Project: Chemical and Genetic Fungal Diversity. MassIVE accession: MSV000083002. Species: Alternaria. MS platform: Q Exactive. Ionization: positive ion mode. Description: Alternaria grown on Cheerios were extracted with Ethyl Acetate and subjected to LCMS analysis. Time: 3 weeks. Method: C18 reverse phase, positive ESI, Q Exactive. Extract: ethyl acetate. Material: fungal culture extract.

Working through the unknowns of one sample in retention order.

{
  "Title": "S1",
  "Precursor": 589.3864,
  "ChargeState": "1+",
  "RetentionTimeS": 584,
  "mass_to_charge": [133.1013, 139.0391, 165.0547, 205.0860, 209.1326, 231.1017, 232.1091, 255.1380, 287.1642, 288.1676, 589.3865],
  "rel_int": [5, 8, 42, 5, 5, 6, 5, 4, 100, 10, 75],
  "label": ["C10H13+", "C7H7O3+", "C9H9O3+", "C12H13O3+", "C16H17+", "C14H15O3+", "", "C17H19O2+", "C18H23O3+", "", "C36H54NaO5+ (precursor)"]
}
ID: Likely formula C36H54O5 ([M+Na]+, ion C36H54NaO5+). Another ion of the same compound would help confirm this.

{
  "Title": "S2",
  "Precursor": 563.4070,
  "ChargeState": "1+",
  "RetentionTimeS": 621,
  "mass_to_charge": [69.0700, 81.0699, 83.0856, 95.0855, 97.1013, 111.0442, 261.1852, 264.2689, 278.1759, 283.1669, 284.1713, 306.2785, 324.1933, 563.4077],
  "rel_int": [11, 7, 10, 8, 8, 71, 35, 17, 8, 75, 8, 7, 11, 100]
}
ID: Small ions: 111.0442 C6H7O2+, 97.1013 C7H13+, 95.0855 C7H11+, 83.0856 C6H11+, 81.0699 C6H9+, 69.0700 C5H9+.

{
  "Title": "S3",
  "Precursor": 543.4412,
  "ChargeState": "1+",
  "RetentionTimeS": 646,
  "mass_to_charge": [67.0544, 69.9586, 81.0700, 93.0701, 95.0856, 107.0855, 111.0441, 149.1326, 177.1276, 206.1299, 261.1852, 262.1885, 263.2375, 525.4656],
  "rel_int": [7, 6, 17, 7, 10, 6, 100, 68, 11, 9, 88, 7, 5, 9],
  "label": ["C5H7+", "", "C6H9+", "C7H9+", "C7H11+", "C8H11+", "C6H7O2+", "C11H17+", "C12H17O+", "", "C17H25O2+", "", "C18H31O+", ""]
}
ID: Best ion formula, uncertain: C35H59O4+.

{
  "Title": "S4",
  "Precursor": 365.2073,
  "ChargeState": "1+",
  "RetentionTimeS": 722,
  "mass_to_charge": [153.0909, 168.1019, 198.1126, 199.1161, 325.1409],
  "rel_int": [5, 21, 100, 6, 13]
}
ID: Ranked ion formulas (unconfirmed): C19H29N2O5+ (72% of fragment height).
